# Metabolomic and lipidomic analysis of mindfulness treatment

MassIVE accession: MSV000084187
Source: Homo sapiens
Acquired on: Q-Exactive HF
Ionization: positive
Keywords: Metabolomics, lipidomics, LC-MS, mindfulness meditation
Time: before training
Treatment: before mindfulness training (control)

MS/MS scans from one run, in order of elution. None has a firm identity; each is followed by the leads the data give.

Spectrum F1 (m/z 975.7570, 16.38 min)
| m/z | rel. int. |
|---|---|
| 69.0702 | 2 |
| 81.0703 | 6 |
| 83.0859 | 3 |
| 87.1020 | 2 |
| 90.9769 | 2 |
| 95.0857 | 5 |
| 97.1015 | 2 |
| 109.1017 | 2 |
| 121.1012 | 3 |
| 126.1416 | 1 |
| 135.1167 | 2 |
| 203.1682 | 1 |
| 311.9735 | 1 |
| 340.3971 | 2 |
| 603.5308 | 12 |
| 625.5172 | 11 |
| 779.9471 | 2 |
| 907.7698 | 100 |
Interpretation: By mass alone: 95.0857 C7H11+, 81.0703 C6H9+. No formula scored well. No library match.

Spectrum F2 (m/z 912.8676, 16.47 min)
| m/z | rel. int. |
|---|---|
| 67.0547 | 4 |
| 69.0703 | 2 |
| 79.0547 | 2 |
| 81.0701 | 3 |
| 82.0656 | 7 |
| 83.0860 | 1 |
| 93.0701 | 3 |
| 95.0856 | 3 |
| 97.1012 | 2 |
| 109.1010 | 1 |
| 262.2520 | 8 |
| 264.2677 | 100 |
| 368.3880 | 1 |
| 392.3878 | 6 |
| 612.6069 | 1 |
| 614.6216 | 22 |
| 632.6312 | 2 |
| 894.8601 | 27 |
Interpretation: Ion formula probably C60H114NO4+.

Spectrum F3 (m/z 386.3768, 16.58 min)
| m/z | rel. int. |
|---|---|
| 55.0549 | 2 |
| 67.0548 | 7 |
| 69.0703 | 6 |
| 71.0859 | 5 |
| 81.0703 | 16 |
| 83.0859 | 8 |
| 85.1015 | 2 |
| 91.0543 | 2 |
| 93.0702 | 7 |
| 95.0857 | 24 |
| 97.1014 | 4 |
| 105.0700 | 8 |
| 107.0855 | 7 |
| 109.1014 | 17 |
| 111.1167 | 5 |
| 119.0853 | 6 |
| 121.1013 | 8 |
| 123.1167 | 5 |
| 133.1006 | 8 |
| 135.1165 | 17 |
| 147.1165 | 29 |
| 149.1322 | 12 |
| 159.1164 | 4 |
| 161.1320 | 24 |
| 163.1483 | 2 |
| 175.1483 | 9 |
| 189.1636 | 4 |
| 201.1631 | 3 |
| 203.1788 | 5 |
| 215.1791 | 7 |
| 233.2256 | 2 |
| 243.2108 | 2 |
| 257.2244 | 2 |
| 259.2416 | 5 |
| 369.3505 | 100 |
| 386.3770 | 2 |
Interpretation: Composition C27H48N+; not identified further. Likely class: Steroids and steroid derivatives. (p = 1.00).
Peak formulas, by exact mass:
  m/z 67.0548 C5H7+
  m/z 69.0703 C5H9+
  m/z 71.0859 C5H11+
  m/z 81.0703 C6H9+
  m/z 83.0859 C6H11+
  m/z 93.0702 C7H9+
  m/z 95.0857 C7H11+
  m/z 97.1014 C7H13+
  m/z 105.0700 C8H9+
  m/z 107.0855 C8H11+
  m/z 109.1014 C8H13+
  m/z 111.1167 C8H15+
  m/z 119.0853 C9H11+
  m/z 121.1013 C9H13+
  m/z 123.1167 C9H15+
  m/z 133.1006 C10H13+
  m/z 135.1165 C10H15+
  m/z 147.1165 C11H15+
  m/z 149.1322 C11H17+
  m/z 159.1164 C12H15+
  m/z 161.1320 C12H17+
  m/z 175.1483 C13H19+
  m/z 189.1636 C14H21+
  m/z 203.1788 C15H23+
  m/z 215.1791 C16H23+
  m/z 259.2416 C19H31+
  m/z 386.3770 precursor

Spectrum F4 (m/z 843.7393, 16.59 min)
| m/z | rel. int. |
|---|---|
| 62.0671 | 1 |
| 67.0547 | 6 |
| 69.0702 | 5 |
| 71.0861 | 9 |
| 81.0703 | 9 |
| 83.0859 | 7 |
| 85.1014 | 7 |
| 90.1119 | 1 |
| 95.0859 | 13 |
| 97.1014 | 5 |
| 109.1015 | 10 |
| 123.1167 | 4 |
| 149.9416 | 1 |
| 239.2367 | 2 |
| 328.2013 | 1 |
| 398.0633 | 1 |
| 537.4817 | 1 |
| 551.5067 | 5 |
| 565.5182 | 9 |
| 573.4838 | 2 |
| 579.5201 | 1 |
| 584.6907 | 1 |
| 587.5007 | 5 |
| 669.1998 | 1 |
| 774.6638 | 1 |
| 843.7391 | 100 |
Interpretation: Ion formula probably C52H100NaO6+.
Peak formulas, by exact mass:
  m/z 67.0547 C5H7+
  m/z 69.0702 C5H9+
  m/z 71.0861 C5H11+
  m/z 81.0703 C6H9+
  m/z 83.0859 C6H11+
  m/z 85.1014 C6H13+
  m/z 95.0859 C7H11+
  m/z 97.1014 C7H13+
  m/z 109.1015 C8H13+
  m/z 123.1167 C9H15+
  m/z 239.2367 C16H31O+
  m/z 573.4838 C35H66NaO4+
  m/z 587.5007 C36H68NaO4+
  m/z 843.7391 precursor

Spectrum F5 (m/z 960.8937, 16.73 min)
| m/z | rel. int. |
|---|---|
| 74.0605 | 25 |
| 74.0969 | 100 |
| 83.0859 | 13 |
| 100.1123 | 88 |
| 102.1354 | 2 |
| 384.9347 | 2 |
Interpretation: By mass alone: 100.1123 C6H14N+, 83.0859 C6H11+, 74.0969 C4H12N+, 74.0605 C3H8NO+. No formula scored well. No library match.

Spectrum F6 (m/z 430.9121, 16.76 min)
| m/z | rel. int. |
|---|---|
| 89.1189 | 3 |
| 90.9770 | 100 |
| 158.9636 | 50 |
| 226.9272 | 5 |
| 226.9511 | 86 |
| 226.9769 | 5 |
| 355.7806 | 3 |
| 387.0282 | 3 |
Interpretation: Probably not a sample metabolite as such: salt cluster ion, C6H6O12Na7+. (p = 0.84)

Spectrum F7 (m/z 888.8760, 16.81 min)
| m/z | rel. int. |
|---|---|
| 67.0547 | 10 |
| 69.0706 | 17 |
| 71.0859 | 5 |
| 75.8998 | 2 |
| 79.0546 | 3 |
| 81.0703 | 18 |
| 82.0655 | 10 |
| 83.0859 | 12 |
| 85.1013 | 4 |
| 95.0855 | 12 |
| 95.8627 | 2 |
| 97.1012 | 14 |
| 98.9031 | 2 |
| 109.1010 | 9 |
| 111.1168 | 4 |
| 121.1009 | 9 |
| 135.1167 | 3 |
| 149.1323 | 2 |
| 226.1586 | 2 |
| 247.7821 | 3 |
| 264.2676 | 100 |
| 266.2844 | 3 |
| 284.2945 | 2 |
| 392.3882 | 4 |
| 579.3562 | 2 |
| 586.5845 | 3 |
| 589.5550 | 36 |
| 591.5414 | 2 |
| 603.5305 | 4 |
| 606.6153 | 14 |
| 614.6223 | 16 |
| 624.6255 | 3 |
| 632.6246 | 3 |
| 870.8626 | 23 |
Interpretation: Ion C58H114NO4+, likely [M+H]+ of C58H113NO4; structure open. (p = 0.90).
Chance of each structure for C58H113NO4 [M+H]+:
  CCCCCCCCCCCCCC=CC(O)C(COC(=O)CCCCCCCCCCCCCCC)NC(=O)CCCCCCCCCCCCCCCCCCCCCCC (in silico) 0.20
  something else 0.80
Peak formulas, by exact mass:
  m/z 67.0547 C5H7+
  m/z 69.0706 C5H9+
  m/z 71.0859 C5H11+
  m/z 81.0703 C6H9+
  m/z 82.0655 C5H8N+
  m/z 83.0859 C6H11+
  m/z 95.0855 C7H11+
  m/z 97.1012 C7H13+
  m/z 109.1010 C8H13+
  m/z 121.1009 C9H13+
  m/z 392.3882 C26H50NO+
  m/z 589.5550 C39H73O3+
  m/z 614.6223 C42H80NO+
  m/z 870.8626 C58H112NO3+

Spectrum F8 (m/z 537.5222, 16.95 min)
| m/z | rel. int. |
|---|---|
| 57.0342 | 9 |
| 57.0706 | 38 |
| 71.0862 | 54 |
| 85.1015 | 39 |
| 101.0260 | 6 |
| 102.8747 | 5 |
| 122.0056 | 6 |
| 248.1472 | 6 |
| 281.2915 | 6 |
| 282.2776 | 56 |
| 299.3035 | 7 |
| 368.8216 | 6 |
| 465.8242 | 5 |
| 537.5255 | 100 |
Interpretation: By mass alone: 85.1015 C6H13+, 71.0862 C5H11+, 57.0706 C4H9+, 57.0342 C3H5O+. No formula scored well. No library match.

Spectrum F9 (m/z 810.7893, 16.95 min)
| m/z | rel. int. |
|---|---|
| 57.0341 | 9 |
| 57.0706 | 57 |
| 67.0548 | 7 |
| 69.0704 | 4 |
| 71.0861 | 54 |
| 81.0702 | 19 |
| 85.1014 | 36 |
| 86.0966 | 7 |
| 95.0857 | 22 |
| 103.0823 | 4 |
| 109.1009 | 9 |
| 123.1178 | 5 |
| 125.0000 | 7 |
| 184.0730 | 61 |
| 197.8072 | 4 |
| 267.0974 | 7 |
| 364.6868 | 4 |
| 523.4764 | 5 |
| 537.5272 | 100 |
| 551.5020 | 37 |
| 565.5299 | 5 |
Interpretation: By mass alone: 109.1009 C8H13+, 95.0857 C7H11+, 86.0966 C5H12N+, 85.1014 C6H13+, 81.0702 C6H9+, 71.0861 C5H11+, 67.0548 C5H7+, 57.0706 C4H9+, 57.0341 C3H5O+. No formula scored well. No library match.

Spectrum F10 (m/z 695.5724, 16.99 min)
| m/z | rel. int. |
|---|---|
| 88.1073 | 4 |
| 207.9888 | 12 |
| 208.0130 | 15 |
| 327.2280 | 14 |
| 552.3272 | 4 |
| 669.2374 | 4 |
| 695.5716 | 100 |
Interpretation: Composition C47H76NaO2+; not identified further. This ion alone may not settle the call.

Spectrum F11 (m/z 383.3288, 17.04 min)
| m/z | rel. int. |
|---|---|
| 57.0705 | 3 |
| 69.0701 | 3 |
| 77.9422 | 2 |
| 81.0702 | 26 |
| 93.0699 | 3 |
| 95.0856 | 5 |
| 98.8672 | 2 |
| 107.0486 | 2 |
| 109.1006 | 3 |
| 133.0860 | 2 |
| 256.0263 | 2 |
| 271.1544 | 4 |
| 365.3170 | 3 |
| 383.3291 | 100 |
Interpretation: Ranked ion formulas (unconfirmed): C27H43O+ (50% of fragment height). If C27H43O+: main product ions: 109.1006 C8H13+, 107.0486 C7H7O+, 95.0856 C7H11+, 93.0699 C7H9+, 81.0702 C6H9+, 69.0701 C5H9+, 57.0705 C4H9+. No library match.

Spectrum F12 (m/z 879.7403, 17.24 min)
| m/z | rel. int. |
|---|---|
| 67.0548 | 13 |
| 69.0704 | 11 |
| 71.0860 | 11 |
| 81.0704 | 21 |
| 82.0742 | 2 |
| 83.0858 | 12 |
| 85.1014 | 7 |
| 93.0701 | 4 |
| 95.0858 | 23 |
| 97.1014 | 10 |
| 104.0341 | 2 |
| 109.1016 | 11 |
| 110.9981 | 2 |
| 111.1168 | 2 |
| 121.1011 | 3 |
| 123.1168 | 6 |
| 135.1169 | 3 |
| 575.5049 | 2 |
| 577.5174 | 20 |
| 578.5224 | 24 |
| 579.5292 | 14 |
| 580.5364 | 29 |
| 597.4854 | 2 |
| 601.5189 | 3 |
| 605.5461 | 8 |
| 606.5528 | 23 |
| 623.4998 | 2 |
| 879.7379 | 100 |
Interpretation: Ion formula probably C55H100NaO6+. (p = 0.81).
Peak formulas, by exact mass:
  m/z 67.0548 C5H7+
  m/z 69.0704 C5H9+
  m/z 71.0860 C5H11+
  m/z 81.0704 C6H9+
  m/z 83.0858 C6H11+
  m/z 85.1014 C6H13+
  m/z 93.0701 C7H9+
  m/z 95.0858 C7H11+
  m/z 97.1014 C7H13+
  m/z 109.1016 C8H13+
  m/z 111.1168 C8H15+
  m/z 121.1011 C9H13+
  m/z 123.1168 C9H15+
  m/z 135.1169 C10H15+
  m/z 575.5049 C37H67O4+
  m/z 577.5174 C35H70NaO4+
  m/z 597.4854 C37H66NaO4+
  m/z 623.4998 C39H68NaO4+
  m/z 879.7379 precursor

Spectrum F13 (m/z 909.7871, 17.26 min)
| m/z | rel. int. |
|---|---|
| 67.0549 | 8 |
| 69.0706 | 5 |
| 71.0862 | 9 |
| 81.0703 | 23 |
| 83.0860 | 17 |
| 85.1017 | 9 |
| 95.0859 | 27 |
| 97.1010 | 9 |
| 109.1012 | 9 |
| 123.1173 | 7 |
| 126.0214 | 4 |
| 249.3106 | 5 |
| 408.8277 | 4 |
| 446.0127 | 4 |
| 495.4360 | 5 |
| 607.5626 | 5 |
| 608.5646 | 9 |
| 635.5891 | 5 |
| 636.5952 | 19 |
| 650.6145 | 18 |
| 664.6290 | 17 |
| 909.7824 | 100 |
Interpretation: By mass alone: 123.1173 C9H15+, 109.1012 C8H13+, 97.1010 C7H13+, 95.0859 C7H11+, 85.1017 C6H13+, 83.0860 C6H11+, 81.0703 C6H9+, 71.0862 C5H11+, 69.0706 C5H9+, 67.0549 C5H7+. No formula scored well. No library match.

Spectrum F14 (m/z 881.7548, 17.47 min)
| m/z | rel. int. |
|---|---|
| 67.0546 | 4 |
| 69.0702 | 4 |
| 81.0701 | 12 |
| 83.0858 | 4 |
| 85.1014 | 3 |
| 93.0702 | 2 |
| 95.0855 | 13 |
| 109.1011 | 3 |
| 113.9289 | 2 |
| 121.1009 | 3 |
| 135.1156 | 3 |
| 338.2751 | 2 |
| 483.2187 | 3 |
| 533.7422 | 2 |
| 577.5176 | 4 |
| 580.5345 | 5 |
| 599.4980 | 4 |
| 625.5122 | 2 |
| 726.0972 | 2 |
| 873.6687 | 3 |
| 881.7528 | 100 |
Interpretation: By mass alone: 121.1009 C9H13+, 109.1011 C8H13+, 95.0855 C7H11+, 93.0702 C7H9+, 85.1014 C6H13+, 83.0858 C6H11+, 81.0701 C6H9+, 69.0702 C5H9+, 67.0546 C5H7+. No formula scored well. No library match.

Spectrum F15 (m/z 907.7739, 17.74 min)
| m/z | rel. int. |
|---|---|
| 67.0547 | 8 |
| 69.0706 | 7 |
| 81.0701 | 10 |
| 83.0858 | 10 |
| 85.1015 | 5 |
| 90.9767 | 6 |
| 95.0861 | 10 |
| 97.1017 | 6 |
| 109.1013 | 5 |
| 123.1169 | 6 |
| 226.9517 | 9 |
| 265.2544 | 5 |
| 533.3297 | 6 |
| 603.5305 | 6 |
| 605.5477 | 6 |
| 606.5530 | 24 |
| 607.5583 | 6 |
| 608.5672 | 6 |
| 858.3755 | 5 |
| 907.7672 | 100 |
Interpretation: By mass alone: 123.1169 C9H15+, 109.1013 C8H13+, 97.1017 C7H13+, 95.0861 C7H11+, 85.1015 C6H13+, 83.0858 C6H11+, 81.0701 C6H9+, 69.0706 C5H9+, 67.0547 C5H7+. No formula scored well. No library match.

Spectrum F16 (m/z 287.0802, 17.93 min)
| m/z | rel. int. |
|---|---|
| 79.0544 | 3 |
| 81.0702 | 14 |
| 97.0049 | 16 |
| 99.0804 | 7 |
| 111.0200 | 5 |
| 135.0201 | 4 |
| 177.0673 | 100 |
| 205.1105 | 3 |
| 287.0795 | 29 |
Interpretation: Tentatively CCC1(COP(C)(=O)OC)COP(C)(=O)OC1 or a related isomer (C9H20O6P2, [M+H]+). Likely class: Organooxygen compounds. (p = 0.53).
Chance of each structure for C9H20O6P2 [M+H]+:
  CCC1(COP(C)(=O)OC)COP(C)(=O)OC1 0.46
  something else 0.54
Peak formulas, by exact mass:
  m/z 81.0702 C6H9+
  m/z 97.0049 CH6O3P+
  m/z 99.0804 C6H11O+
  m/z 111.0200 C2H8O3P+
  m/z 177.0673 C7H14O3P+
  m/z 287.0795 precursor
